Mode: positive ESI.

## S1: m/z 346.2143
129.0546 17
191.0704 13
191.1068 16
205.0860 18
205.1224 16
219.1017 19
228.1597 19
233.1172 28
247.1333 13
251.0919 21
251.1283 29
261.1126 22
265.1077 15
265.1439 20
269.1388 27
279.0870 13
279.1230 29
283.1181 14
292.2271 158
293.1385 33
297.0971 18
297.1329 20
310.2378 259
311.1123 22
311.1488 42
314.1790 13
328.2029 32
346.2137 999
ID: Mass differences fit H2O to 328.2029, HCl to 310.2378. By mass alone: 129.0546 C6H9O3+. Eluted at 5.6 min.

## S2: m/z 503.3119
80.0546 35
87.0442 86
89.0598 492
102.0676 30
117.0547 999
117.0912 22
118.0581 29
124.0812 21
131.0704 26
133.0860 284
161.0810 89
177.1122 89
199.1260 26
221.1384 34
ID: By mass alone: 161.0810 C7H13O4+, 133.0860 C6H13O3+, 117.0547 C5H9O3+, 89.0598 C4H9O2+, 87.0442 C4H7O2+. Eluted at 5.8 min.

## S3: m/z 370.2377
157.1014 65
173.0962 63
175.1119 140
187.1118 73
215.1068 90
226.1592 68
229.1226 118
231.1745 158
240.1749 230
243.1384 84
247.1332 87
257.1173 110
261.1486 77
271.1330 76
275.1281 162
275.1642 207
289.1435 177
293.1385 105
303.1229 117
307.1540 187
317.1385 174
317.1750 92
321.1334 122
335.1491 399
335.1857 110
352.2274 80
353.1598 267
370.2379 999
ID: Ion formula probably C23H32NO3+. Eluted at 6.2 min.
Peak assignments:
  370.2379 C23H32NO3+ (precursor)
  352.2274 C23H30NO2+ (loss of H2O)
  275.1642 C17H23O3+ (loss of C6H9N)
  271.1330 C17H19O3+ (loss of C6H13N)
  261.1486 C16H21O3+
  257.1173 C16H17O3+
  247.1332 C15H19O3+
  243.1384 C16H19O2+
  240.1749 C17H22N+
  231.1745 C16H23O+
  229.1226 C15H17O2+
  226.1592 C16H20N+
  215.1068 C14H15O2+
  187.1118 C13H15O+
  175.1119 C12H15O+
  173.0962 C12H13O+
  157.1014 C12H13+

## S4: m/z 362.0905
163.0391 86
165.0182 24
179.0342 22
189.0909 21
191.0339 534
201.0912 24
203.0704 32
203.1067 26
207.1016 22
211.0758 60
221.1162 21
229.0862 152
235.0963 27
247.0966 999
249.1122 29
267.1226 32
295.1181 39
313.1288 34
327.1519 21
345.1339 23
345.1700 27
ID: Ion formula probably C14H20NO8S+. Much of the strong signal is not assigned to this ion. Eluted at 6.3 min.

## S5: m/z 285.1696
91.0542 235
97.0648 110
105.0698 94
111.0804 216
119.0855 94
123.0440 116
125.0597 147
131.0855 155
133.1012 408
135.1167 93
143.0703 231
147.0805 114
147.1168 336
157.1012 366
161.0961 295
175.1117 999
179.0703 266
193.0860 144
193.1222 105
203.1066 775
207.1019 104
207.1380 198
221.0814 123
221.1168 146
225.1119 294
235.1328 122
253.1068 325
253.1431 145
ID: C15H25O5+; most likely C15H24O5 as [M+H]+. No structure assigned. Eluted at 6.7 min.
Peak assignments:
  253.1431 C14H21O4+ (loss of CH4O)
  235.1328 C14H19O3+ (loss of CH6O2)
  225.1119 C12H17O4+ (loss of C3H8O)
  221.1168 C13H17O3+ (loss of C2H8O2)
  207.1380 C13H19O2+ (loss of C2H6O3)
  207.1019 C12H15O3+ (loss of C3H10O2)
  203.1066 C13H15O2+ (loss of C2H10O3)
  193.1222 C12H17O2+ (loss of C3H8O3)
  175.1117 C12H15O+
  157.1012 C12H13+
  147.1168 C11H15+
  147.0805 C10H11O+
  143.0703 C7H11O3+
  135.1167 C10H15+
  133.1012 C10H13+
  131.0855 C10H11+
  125.0597 C7H9O2+
  123.0440 C7H7O2+
  119.0855 C9H11+
  111.0804 C7H11O+
  105.0698 C8H9+
  97.0648 C6H9O+
  91.0542 C7H7+

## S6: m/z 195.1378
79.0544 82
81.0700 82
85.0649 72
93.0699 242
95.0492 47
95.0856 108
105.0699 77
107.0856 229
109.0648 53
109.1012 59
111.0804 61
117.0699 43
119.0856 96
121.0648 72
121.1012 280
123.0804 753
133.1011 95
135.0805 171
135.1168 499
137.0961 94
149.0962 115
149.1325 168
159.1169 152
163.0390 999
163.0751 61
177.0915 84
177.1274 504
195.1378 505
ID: The ion is C12H19O2+. Eluted at 6.9 min.
Peak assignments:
  195.1378 C12H19O2+ (precursor)
  177.1274 C12H17O+ (loss of H2O)
  159.1169 C12H15+ (loss of 2 H2O)
  149.1325 C11H17+ (loss of CH2O2)
  149.0962 C10H13O+ (loss of C2H6O)
  137.0961 C9H13O+ (loss of C3H6O)
  135.1168 C10H15+ (loss of C2H4O2)
  135.0805 C9H11O+ (loss of C3H8O)
  133.1011 C10H13+ (loss of C2H6O2)
  123.0804 C8H11O+ (loss of C4H8O)
  121.1012 C9H13+ (loss of C3H6O2)
  121.0648 C8H9O+ (loss of C4H10O)
  119.0856 C9H11+ (loss of C3H8O2)
  117.0699 C9H9+ (loss of C3H10O2)
  111.0804 C7H11O+ (loss of C5H8O)
  109.1012 C8H13+ (loss of C4H6O2)
  109.0648 C7H9O+ (loss of C5H10O)
  107.0856 C8H11+ (loss of C4H8O2)
  105.0699 C8H9+ (loss of C4H10O2)
  95.0856 C7H11+
  95.0492 C6H7O+
  93.0699 C7H9+
  85.0649 C5H9O+
  81.0700 C6H9+
  79.0544 C6H7+

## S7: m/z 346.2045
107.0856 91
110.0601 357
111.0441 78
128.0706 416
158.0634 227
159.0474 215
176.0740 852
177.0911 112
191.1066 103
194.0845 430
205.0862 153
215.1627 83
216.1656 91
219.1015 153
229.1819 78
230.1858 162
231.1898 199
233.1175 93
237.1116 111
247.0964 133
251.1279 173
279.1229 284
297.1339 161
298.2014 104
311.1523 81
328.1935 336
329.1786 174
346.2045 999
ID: Formula candidates: C17H32NO4S+, score 0.88. Top candidate: [M+H]+ of C17H31NO4S. Assuming C17H32NO4S+: fragments: 329.1786 C17H29O4S+, 328.1935 C17H30NO3S+, 298.2014 C16H28NO4+, 194.0845 C7H16NO3S+, 177.0911 C11H13O2+, 176.0740 C7H14NO2S+, 159.0474 C7H11O2S+, 158.0634 C7H12NOS+, 128.0706 C6H10NO2+, 111.0441 C6H7O2+, 110.0601 C6H8NO+, 107.0856 C8H11+. Mass differences fit NH3 to 329.1786, H2O to 328.1935, CH4S to 298.2014. Eluted at 7.0 min.

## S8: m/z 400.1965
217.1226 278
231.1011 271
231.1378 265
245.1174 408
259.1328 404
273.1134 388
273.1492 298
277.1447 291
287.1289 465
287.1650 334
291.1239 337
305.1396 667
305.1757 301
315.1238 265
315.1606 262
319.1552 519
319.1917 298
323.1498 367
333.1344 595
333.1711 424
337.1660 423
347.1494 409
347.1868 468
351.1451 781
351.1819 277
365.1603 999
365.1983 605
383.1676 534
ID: C19H30NO8+; most likely C19H26O8 as [M+NH4]+. No structure assigned. Eluted at 7.2 min.

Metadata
Source given for the study: Ocean Environmental Samples
Acquired on: Q Exactive
Method: Q Exactive LC-MS
Title: 220420 PlumesBlooms EnvMetabOrbi
